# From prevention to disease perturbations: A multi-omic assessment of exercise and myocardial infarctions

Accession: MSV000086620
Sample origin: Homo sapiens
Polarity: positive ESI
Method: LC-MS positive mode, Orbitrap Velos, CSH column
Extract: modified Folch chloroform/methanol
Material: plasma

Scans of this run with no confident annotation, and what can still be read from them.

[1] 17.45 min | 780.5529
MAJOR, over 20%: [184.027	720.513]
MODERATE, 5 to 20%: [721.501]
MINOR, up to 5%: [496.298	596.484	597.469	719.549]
Ion formula probably C44H79NO8P+.

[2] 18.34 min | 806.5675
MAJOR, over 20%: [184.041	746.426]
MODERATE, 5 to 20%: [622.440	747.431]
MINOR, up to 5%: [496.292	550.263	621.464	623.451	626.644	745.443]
Ion formula probably C46H81NO8P+.

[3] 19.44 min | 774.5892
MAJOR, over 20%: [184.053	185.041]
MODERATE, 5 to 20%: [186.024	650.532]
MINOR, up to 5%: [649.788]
Ion formula probably C43H83NO8P+.

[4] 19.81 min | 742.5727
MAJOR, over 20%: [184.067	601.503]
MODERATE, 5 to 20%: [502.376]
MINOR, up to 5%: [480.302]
Ion formula probably C42H81NO7P+. A better scan would help confirm this. Much of the strong signal is not assigned to this ion.

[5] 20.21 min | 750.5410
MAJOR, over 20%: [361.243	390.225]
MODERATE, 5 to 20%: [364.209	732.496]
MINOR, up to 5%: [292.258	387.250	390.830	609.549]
Ion formula C43H77NO7P+; adduct and structure open. A better scan would help confirm this.

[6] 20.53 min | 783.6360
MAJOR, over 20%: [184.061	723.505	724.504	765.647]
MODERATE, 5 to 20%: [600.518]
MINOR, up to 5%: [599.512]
Ion formula C45H88N2O6P+; adduct and structure open. A better scan would help confirm this.

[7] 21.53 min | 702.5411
MAJOR, over 20%: [339.327 [C22H43O2+]	364.261 [C18H39NO4P+]	390.265]
MODERATE, 5 to 20%: [313.335	684.574]
MINOR, up to 5%: [266.335	365.004	392.276	561.538]
Likely formula C39H76NO7P ([M+H]+, ion C39H77NO7P+). Likely class: Glycerophospholipids. A better scan would help confirm this. (p = 0.75)

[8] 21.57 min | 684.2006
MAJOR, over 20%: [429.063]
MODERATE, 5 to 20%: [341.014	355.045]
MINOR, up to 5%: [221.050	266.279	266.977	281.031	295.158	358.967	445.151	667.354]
Likely siloxane background ion. A better scan would help confirm this. (p = 0.93)

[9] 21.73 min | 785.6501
MAJOR, over 20%: [184.004 [C6H5N2O3P+•]	726.576 [C42H81NO6P+ loss of C3H9N]	767.664]
MODERATE, 5 to 20%: [602.615	725.592 [C42H82N2O5P+ loss of C3H8O]]
MINOR, up to 5%: [601.561	661.650]
A weak lead: SM 40:2;O2, C45H89N2O6P, [M+H]+. (p = 0.61)

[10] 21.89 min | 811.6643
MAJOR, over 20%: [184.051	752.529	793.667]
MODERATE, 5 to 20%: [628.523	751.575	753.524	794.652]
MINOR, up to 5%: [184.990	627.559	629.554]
Likely formula C47H91N2O6P ([M+H]+, ion C47H92N2O6P+). A better scan would help confirm this. (p = 0.76)

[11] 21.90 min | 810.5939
MAJOR, over 20%: [146.982 [C2H5NaO4P+]	184.073	605.550 [C39H73O4+]	627.531	751.523 [C41H77NaO8P+ loss of C3H9N]	810.597 [C44H86NNaO8P+ precursor]]
MINOR, up to 5%: [90.068	467.254	526.327	626.572	750.567]
Ion formula probably C44H86NNaO8P+. A better scan would help confirm this. (p = 0.90)

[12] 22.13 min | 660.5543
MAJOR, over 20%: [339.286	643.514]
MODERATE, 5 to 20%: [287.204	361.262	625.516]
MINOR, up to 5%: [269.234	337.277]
Ion formula C41H74NO5+; adduct and structure open.

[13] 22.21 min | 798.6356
MAJOR, over 20%: [184.015 [C7H7NO3P+]]
MODERATE, 5 to 20%: [657.580 [C43H77O4+]	738.640	739.564 [C43H80O7P+ loss of C3H9N]]
MINOR, up to 5%: [185.127	510.519	605.642	615.651	656.335	737.659	755.596	768.893	776.983	780.790]
Likely formula C46H88NO7P ([M+H]+, ion C46H89NO7P+). Likely class: Glycerophospholipids. A better scan would help confirm this. (p = 0.89)

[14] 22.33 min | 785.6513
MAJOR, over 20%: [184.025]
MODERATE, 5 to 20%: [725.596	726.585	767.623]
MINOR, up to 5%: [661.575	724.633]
Ion formula probably C45H90N2O6P+. A better scan would help confirm this.

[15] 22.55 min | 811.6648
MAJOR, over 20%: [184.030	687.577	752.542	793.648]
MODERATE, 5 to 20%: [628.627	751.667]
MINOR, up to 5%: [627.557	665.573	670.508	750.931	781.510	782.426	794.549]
Ion formula probably C47H92N2O6P+. A better scan would help confirm this.

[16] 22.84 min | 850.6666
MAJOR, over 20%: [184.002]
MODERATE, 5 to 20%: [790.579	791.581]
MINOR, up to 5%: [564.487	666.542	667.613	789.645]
Probably PC O-42:5, C50H92NO7P, as [M+H]+. A better scan would help confirm this. (p = 0.75)

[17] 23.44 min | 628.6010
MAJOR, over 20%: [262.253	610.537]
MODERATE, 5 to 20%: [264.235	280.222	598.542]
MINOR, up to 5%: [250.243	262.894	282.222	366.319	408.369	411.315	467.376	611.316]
Ion formula probably C42H78NO2+. Much of the strong signal is not assigned to this ion.

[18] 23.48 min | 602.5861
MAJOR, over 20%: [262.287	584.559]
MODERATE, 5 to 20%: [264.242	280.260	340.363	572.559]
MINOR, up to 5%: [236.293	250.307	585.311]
Ion formula C40H76NO2+; adduct and structure open. A better scan would help confirm this. Much of the strong signal is not assigned to this ion.

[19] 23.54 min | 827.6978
MAJOR, over 20%: [184.062 [C11H8N2O+•]	767.671	809.750]
MODERATE, 5 to 20%: [766.744	768.648]
MINOR, up to 5%: [643.646	797.961	798.823]
A weak lead: SM 43:2;O2, C48H95N2O6P, [M+H]+. A better scan would help confirm this. (p = 0.68)

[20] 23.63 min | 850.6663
MAJOR, over 20%: [184.060 [C8H10NO4+]	790.669	791.670 [C49H92O5P+ loss of CHNO2]]
MODERATE, 5 to 20%: [526.301]
MINOR, up to 5%: [564.526	666.620 [C45H80NO2+]	667.741	823.697]
Ion formula probably C50H93NO7P+. Likely class: Glycerophospholipids. A better scan would help confirm this. (p = 0.88)

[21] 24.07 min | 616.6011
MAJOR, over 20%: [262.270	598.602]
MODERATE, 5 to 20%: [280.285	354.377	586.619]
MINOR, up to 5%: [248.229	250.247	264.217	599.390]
Ion formula probably C41H78NO2+. A better scan would help confirm this. Much of the strong signal is not assigned to this ion.

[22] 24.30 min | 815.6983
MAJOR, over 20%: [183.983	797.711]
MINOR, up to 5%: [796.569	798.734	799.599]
Ion formula probably C47H96N2O6P+. Much of the strong signal is not assigned to this ion.
